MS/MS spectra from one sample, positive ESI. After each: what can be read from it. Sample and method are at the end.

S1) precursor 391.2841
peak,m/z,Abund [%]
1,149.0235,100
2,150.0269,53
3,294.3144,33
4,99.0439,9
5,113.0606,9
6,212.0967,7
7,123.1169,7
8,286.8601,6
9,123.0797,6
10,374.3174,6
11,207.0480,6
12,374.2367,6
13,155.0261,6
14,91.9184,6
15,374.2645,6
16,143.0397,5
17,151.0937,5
Ion C24H39O4+, likely [M+H]+ of C24H38O4; structure open. Likely class: Benzene and substituted derivatives. Confidence 0.84. Retention 1490 s.
Candidates for C24H38O4 [M+H]+, with the chance of each: Dioctyl Phthalate, CCCCCCCCOC(=O)c1ccccc1C(=O)OCCCCCCCC (0.09) | Di-n-2-propylpentylphthalate, CCCC(CCC)COC(=O)c1ccccc1C(=O)OCC(CCC)CCC (0.04) | not listed (0.87)
Peaks: 99.0439 = C5H7O2+ | 113.0606 = C6H9O2+ | 123.0797 = C8H11O+ | 123.1169 = C9H15+ | 149.0235 = C8H5O3+

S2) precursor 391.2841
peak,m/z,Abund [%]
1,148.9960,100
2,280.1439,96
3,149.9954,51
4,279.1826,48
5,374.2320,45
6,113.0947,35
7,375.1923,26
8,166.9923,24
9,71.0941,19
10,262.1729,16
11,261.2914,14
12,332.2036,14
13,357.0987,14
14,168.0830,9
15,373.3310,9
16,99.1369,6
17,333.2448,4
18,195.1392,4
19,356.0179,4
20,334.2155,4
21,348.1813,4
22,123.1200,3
Tentative composition C24H39O4+. Much of the strong signal is not assigned to this ion. Retention 1491 s.

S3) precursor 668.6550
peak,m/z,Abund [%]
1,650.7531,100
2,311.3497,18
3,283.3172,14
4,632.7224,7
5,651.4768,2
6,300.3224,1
Composition C42H86NO4+; not identified further. This scan alone may not settle the call. Much of the strong signal is not assigned to this ion. Retention 1494 s.

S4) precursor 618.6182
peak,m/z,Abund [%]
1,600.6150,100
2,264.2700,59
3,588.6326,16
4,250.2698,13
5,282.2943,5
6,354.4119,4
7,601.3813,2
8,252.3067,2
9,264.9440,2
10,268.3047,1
Composition C41H80NO2+; not identified further. This scan alone may not settle the call. Retention 1497 s.

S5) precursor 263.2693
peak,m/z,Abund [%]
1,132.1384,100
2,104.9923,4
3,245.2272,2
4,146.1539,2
Tentative composition C14H35N2O2+. Confidence 0.74. Retention 1497 s.
Peaks: 132.1384 = C7H18NO+

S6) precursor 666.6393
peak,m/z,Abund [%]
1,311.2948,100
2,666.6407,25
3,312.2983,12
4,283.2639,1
Tentative composition C42H84NO4+. Confidence 0.64. Retention 1504 s.
Candidates for C42H84NO4 [M]+, with the chance of each: dimethylbis[2-(octadecanoyloxy)ethyl]azanium, CCCCCCCCCCCCCCCCCC(=O)OCC[N+](C)(C)CCOC(=O)CCCCCCCCCCCCCCCCC (0.30) | not listed (0.70)
Peaks: 311.2948 = C20H39O2+ | 666.6407 = precursor

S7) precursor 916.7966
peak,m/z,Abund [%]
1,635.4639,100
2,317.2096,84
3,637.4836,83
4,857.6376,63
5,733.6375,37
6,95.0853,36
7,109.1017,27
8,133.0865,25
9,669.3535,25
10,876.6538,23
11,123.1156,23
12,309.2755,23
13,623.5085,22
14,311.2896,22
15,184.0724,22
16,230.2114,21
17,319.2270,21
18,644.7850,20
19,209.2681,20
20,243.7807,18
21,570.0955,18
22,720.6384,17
Tentative composition C57H106NO7+. Retention 1514 s.

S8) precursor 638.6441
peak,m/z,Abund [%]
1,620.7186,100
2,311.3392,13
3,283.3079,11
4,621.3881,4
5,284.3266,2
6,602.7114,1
Composition C41H84NO3+; not identified further. This scan alone may not settle the call. Much of the strong signal is not assigned to this ion. Retention 1517 s.

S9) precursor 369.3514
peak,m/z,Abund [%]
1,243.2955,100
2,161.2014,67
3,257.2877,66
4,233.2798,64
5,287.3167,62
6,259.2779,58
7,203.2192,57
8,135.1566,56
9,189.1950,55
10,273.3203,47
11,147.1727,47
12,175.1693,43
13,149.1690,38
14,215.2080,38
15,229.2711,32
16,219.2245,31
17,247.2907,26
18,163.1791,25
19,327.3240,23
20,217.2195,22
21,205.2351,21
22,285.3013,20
Tentative composition C27H45+. This scan alone may not settle the call. Much of the strong signal is not assigned to this ion. Retention 1522 s.

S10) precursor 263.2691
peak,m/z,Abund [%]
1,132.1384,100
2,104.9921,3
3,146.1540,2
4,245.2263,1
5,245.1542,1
Tentative composition C14H35N2O2+. Confidence 0.74. Retention 1522 s.
Peaks: 132.1384 = C7H18NO+

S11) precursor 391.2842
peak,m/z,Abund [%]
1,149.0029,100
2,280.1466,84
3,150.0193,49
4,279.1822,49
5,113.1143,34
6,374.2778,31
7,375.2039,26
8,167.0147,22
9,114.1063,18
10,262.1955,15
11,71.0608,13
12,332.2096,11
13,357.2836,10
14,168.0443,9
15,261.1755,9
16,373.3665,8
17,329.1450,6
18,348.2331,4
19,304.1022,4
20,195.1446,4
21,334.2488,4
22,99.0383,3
Tentative composition C24H39O4+. This scan alone may not settle the call. Much of the strong signal is not assigned to this ion. Retention 1526 s.

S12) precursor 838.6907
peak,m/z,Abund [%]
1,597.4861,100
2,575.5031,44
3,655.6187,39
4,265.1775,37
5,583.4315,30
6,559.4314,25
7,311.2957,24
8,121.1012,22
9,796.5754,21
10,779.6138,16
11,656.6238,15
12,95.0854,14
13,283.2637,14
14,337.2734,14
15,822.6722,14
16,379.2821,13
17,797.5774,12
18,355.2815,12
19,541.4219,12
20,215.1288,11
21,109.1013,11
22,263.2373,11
Tentative composition C53H92NO6+. Retention 1526 s.
Peaks: 95.0854 = C7H11+ | 109.1013 = C8H13+ | 121.1012 = C9H13+ | 215.1288 = C11H19O4+ | 263.2373 = C18H31O+ | 283.2637 = C18H35O2+ | 311.2957 = C20H39O2+ | 337.2734 = C21H37O3+ | 575.5031 = C37H67O4+ | 597.4861 = C39H65O4+ | 655.6187 = C48H79+ | 822.6722 = C53H90O6+•

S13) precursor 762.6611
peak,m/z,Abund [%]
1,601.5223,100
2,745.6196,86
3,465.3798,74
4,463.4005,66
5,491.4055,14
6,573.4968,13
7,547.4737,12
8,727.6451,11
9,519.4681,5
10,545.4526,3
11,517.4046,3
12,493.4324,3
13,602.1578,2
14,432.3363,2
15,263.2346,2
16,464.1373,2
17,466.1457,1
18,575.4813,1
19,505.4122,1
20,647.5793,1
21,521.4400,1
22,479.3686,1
Composition C47H88NO6+; not identified further. Retention 1530 s.

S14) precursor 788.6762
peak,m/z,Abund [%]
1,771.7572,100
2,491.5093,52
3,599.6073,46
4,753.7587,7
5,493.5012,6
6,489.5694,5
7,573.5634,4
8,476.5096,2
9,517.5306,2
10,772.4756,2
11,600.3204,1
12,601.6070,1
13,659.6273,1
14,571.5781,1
Tentative composition C49H90NO6+. This scan alone may not settle the call. Much of the strong signal is not assigned to this ion. Retention 1534 s.

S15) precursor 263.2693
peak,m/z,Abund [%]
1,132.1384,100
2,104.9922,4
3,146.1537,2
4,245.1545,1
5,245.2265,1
Tentative composition C14H35N2O2+. Confidence 0.74. Retention 1534 s.
Peaks: 132.1384 = C7H18NO+

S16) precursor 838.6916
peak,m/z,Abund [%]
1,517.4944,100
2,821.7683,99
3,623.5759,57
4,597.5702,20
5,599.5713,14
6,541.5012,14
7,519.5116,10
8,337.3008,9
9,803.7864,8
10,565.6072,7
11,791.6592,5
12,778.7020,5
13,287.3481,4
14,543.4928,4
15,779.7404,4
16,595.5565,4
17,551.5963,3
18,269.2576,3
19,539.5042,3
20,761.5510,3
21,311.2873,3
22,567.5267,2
Tentative composition C53H92NO6+. Retention 1537 s.

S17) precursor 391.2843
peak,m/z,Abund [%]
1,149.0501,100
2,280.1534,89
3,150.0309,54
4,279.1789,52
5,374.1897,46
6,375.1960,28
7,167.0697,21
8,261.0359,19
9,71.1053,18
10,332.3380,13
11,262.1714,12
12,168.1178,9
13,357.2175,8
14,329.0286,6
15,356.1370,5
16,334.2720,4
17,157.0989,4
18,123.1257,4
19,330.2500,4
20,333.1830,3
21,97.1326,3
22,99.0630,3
Tentative composition C24H39O4+. Much of the strong signal is not assigned to this ion. Retention 1539 s.

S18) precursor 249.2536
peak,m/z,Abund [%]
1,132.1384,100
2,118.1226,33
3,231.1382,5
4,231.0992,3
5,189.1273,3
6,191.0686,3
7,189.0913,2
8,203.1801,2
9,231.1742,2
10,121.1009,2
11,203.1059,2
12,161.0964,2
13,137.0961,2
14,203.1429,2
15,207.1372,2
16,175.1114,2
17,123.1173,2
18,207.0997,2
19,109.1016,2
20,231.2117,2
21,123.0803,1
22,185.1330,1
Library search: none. No formula scored well. Low-mass fragments fit 132.1384 C7H18NO+, 118.1226 C6H16NO+. Retention 1539 s.

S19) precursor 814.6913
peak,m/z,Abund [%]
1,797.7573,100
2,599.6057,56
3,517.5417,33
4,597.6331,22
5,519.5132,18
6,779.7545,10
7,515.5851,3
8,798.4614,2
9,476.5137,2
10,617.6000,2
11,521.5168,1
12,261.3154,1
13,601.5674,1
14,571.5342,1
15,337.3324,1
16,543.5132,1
Composition C51H92NO6+; not identified further. This scan alone may not settle the call. Retention 1543 s.

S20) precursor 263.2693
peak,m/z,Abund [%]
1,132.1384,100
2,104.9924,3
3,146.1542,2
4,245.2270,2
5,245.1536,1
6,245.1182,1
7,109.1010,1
Tentative composition C14H35N2O2+. Confidence 0.74. Retention 1547 s.
Peaks: 132.1384 = C7H18NO+

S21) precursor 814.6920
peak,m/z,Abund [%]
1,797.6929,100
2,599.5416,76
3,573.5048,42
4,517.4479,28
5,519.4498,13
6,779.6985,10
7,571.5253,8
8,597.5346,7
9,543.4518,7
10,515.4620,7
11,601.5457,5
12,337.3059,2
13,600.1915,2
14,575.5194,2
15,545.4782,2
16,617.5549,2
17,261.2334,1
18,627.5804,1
Tentative composition C51H92NO6+. This scan alone may not settle the call. Confidence 0.71. Retention 1549 s.
Peaks: 517.4479 = C30H61O6+ | 599.5416 = C40H71O3+ | 797.6929 = C51H91NO5+•

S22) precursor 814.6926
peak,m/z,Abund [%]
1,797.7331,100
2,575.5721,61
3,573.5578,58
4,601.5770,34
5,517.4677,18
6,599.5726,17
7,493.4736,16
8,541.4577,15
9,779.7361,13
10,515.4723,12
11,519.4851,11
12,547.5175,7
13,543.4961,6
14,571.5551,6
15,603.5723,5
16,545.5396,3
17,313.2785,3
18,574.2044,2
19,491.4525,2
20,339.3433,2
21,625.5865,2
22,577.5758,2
Tentative composition C51H92NO6+. Retention 1560 s.

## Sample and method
Organism or sample type: Homo sapiens
Acquired on: LTQ Velos ETD
Material: blood plasma
Clinical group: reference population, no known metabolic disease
Method: LC-MS/MS lipidomics positive mode
Project: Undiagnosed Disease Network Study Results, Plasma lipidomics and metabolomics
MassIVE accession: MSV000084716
